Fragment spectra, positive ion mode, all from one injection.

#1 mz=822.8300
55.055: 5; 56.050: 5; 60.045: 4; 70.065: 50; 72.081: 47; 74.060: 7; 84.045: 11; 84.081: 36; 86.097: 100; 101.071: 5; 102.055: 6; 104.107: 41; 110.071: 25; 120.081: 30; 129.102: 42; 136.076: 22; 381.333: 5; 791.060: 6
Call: Fragments with one fitting formula: 129.102 C6H13N2O+, 120.081 C8H10N+, 110.071 C5H8N3+, 104.107 C5H14NO+, 102.055 C4H8NO2+, 86.097 C5H12N+, 84.081 C5H10N+, 84.045 C4H6NO+, 74.060 C3H8NO+, 72.081 C4H10N+, 70.065 C4H8N+, 55.055 C4H7+. Commonly read as 120.081 (phenylalanine immonium), 110.071 (histidine immonium), 104.107 (choline), though other structures fit. Retention 358 s.

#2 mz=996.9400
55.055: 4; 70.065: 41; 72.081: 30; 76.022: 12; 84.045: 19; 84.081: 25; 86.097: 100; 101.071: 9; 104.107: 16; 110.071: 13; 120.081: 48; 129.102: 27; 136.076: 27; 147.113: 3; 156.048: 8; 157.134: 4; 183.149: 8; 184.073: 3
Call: Fragments with one fitting formula: 136.076 C8H10NO+, 120.081 C8H10N+, 110.071 C5H8N3+, 104.107 C5H14NO+, 101.071 C4H9N2O+, 86.097 C5H12N+, 84.081 C5H10N+, 84.045 C4H6NO+, 72.081 C4H10N+, 70.065 C4H8N+. Commonly read as 136.076 (tyrosine immonium), 120.081 (phenylalanine immonium), 104.107 (choline), though other structures fit. Retention 367 s.

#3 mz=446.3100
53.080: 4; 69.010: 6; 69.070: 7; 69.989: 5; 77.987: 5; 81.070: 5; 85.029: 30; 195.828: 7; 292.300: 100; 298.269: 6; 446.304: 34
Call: Fragments with one fitting formula: 85.029 C4H5O2+, 81.070 C6H9+, 69.070 C5H9+. Candidate ion formulas, none certain: C23H44NO7+ (score 0.17, explains 59%). Retention 390 s.

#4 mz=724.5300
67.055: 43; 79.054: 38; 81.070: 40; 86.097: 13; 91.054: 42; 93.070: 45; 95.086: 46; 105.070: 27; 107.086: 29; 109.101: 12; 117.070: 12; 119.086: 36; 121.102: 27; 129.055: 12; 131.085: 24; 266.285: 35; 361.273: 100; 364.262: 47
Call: Tentative composition C41H75NO7P+. This scan alone may not settle the call. Retention 491 s.
Peak assignments: 67.055 = C5H7+; 79.054 = C6H7+; 81.070 = C6H9+; 86.097 = C5H12N+; 91.054 = C7H7+; 93.070 = C7H9+; 95.086 = C7H11+; 105.070 = C8H9+; 107.086 = C8H11+; 109.101 = C8H13+; 117.070 = C9H9+; 119.086 = C9H11+; 121.102 = C9H13+; 129.055 = C6H9O3+; 131.085 = C10H11+; 266.285 = C18H36N+; 361.273 = C23H37O3+

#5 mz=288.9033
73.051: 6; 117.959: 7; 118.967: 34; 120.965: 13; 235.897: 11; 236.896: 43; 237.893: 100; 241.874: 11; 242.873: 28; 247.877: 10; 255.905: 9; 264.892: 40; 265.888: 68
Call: Likely inorganic or metal-containing ion. Retention 514 s.

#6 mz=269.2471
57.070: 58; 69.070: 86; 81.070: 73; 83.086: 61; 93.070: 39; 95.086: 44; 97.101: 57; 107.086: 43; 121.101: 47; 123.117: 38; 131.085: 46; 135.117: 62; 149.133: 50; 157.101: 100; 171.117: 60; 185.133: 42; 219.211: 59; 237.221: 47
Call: The ion is C17H33O2+. Retention 522 s.
Peak assignments: 57.070 = C4H9+; 69.070 = C5H9+; 81.070 = C6H9+; 83.086 = C6H11+; 93.070 = C7H9+; 95.086 = C7H11+; 97.101 = C7H13+; 107.086 = C8H11+; 121.101 = C9H13+; 123.117 = C9H15+; 135.117 = C10H15+; 219.211 = C16H27+ (loss of CH6O2); 237.221 = C16H29O+ (loss of CH4O)

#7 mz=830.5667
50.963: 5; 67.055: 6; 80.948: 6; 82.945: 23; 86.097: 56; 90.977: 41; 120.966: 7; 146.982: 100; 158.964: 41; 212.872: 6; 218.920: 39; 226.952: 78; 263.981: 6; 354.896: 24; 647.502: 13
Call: Tentative composition C46H82NNaO8P+. Much of the strong signal is not assigned to this ion. Retention 706 s.

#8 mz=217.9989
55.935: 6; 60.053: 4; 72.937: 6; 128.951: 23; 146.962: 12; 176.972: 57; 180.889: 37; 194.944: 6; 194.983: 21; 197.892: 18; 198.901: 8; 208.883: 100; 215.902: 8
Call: Likely inorganic or metal-containing ion. Retention 726 s.

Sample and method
Sample origin: Mus musculus
MS platform: Q Exactive
Preparation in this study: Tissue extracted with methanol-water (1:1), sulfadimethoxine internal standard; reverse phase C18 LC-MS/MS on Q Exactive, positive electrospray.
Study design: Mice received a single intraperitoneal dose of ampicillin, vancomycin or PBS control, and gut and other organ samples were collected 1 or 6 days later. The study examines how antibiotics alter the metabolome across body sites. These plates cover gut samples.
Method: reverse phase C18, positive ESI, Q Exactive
Material: colon
Extract: methanol-water (1:1)
Title: ABX 3D Mouse Plates 1-16
